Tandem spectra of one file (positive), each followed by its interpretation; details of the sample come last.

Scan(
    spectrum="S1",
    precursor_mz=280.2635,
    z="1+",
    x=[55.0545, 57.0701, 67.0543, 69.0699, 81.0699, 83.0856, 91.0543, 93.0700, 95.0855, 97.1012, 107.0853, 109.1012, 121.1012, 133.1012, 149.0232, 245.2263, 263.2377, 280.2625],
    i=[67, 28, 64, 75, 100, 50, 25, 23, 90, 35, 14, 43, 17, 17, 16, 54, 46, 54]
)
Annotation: Precursor loses NH3 to 263.2377, H2O + NH3 to 245.2263. Main product ions: 95.0855 C7H11+, 81.0699 C6H9+. A weak lead: FA 18:2 amide, C18H33NO, [M+H]+. RT = 7.2 min

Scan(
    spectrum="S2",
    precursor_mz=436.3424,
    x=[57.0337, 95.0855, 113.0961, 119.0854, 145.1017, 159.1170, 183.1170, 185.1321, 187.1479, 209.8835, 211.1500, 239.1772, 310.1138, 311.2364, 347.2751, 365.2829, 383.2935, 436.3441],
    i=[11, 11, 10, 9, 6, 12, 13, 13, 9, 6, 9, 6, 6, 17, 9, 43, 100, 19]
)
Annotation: Fragment formulas: 383.2935 C26H39O2+, 365.2829 C26H37O+. Likely formula C26H42O4 ([M+NH4]+, ion C26H46NO4+). Likely class: Steroids and steroid derivatives. RT = 7.0 min.
Possible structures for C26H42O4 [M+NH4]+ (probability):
  CCC(=O)CCC(C)C1CCC2C3C(O)CC4CC(=O)CCC4(C)C3CC(O)C12C (in silico) 0.15
  CC12CCC3C(C(CCCCCCC(=O)O)CC4CC(=O)CCC43C)C1CCC2O 0.04
  not listed 0.81

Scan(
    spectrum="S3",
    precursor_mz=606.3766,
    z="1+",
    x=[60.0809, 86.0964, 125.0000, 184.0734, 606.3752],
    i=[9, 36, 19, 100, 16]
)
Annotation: Fragment formulas: 184.0734 C5H15NO4P+, 125.0000 C2H6O4P+, 86.0964 C5H12N+, 60.0809 C3H10N+. A weak lead: PC 22:2;O, C30H56NO9P, [M+H]+. RT = 7.9 min

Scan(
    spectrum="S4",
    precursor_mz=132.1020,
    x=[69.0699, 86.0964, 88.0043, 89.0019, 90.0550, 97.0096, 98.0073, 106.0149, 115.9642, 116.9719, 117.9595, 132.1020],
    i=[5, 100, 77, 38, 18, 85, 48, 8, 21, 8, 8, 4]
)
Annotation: Precursor loses C3H6 to 90.0550, CH2O2 to 86.0964. Main product ions: 90.0550 C3H8NO2+, 86.0964 C5H12N+, 69.0699 C5H9+. [M+H]+ of C6H13NO2; a weak lead is Leucine, CC(C)CC(N)C(=O)O or something close to it. Much of the strong signal is not assigned to this ion. RT = 8.4 min

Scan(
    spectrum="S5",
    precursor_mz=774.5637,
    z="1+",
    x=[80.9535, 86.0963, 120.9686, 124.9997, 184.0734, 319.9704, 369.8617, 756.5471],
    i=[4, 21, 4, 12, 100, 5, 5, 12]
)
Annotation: Peaks explained: 184.0734 C5H15NO4P+, 124.9997 C2H6O4P+, 120.9686 C2H2O4P+, 86.0963 C5H12N+. Likely formula C42H80NO9P ([M+H]+, ion C42H81NO9P+). Likely class: Glycerophospholipids. RT = 9.4 min

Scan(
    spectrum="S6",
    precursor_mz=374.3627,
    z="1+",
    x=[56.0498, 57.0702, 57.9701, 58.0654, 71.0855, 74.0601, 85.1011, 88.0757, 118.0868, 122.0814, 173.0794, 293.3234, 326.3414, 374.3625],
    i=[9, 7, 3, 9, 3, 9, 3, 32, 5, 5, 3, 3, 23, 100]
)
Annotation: Main product ions: 326.3414 C21H44NO+, 88.0757 C4H10NO+, 74.0601 C3H8NO+, 58.0654 C3H8N+, 57.0702 C4H9+, 56.0498 C3H6N+. [M+H]+ of C22H47NO3; a weak lead is N,N-bis(2-hydroxyethyl)octadecan-1-amine oxide, CCCCCCCCCCCCCCCCCC[N+]([O-])(CCO)CCO or something close to it. Likely class: Organonitrogen compounds. RT = 7.2 min.
Possible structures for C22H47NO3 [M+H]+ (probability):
  N,N-bis(2-hydroxyethyl)octadecan-1-amine oxide, CCCCCCCCCCCCCCCCCC[N+]([O-])(CCO)CCO 0.58
  not listed 0.42

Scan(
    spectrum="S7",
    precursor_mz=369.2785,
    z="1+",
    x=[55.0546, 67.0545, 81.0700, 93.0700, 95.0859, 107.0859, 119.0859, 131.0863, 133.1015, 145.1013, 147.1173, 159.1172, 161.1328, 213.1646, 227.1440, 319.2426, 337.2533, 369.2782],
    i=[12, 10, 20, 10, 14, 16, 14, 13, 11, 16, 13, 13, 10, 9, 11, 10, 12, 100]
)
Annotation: Precursor loses CH4O to 337.2533. Peaks explained: 145.1013 C11H13+, 131.0863 C10H11+, 119.0859 C9H11+, 107.0859 C8H11+, 95.0859 C7H11+, 81.0700 C6H9+. Likely formula C25H40O4 ([M+H-2H2O]+, ion C25H37O2+). Likely class: Steroids and steroid derivatives. RT = 6.9 min

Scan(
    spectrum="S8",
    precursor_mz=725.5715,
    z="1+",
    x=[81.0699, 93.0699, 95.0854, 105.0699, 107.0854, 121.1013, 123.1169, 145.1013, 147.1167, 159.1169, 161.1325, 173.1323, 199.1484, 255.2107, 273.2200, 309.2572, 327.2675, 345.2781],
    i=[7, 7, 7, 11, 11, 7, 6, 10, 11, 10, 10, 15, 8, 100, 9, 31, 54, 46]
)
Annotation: Assigned ions: 345.2781 C23H37O2+, 327.2675 C23H35O+, 255.2107 C19H27+. Ion formula probably C46H77O6+. Likely class: Steroids and steroid derivatives. RT = 6.9 min

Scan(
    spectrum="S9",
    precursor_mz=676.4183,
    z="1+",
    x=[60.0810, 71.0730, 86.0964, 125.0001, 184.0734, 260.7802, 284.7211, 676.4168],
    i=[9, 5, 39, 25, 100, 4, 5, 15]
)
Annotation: Assigned ions: 184.0734 C5H15NO4P+, 86.0964 C5H12N+. A weak lead: PC 26:3;O2, C34H62NO10P, [M+H]+. RT = 7.9 min

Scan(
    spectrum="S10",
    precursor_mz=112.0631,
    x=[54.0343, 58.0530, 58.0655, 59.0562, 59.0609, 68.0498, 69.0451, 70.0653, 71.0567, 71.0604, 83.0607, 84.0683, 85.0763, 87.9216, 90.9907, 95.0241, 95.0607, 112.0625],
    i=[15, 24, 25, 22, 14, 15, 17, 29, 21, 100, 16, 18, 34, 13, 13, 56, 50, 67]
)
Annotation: Precursor loses CO to 84.0683. By mass alone: 95.0607 C5H7N2+, 71.0604 C3H7N2+, 70.0653 C4H8N+, 69.0451 C3H5N2+, 58.0655 C3H8N+. RT = 9.4 min

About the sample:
Species: Mus musculus
Instrument: Q Exactive
Sample: extract: 70% methanol; material: gallbladder
Title: BAAT knockout mouse metabolome
MassIVE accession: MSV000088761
